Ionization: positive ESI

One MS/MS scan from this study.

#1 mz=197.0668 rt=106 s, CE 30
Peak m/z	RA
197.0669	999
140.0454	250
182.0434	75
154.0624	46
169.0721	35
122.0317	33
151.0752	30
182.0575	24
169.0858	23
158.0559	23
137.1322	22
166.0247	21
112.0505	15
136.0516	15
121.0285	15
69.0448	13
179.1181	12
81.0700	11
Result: [M+H]+ of C7H8N4O3; a weak lead is 1,7-dimethyluric acid, Cn1c(=O)[nH]c2[nH]c(=O)n(C)c2c1=O or something close to it. Likely class: Imidazopyrimidines. Confidence 0.60.
Possible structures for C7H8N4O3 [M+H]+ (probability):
1,7-dimethyluric acid, Cn1c(=O)[nH]c2[nH]c(=O)n(C)c2c1=O: 0.39
1,9-dimethyluric acid, Cn1c(=O)[nH]c2c([nH]c(=O)n2C)c1=O: 0.10
8-(hydroxymethyl)-1-methyl-3,7-dihydropurine-2,6-dione, Cn1c(=O)[nH]c2nc(CO)[nH]c2c1=O: 0.07
something else: 0.44
Peak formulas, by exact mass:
69.0448 C3H5N2+
112.0505 C4H6N3O+ loss of C3H3NO2
140.0454 C5H6N3O2+ loss of C2H3NO
158.0559 C5H8N3O3+ loss of C2HN
166.0247 C6H4N3O3+ loss of CH5N
169.0721 C6H9N4O2+ loss of CO
182.0434 C6H6N4O3+•
197.0669 precursor
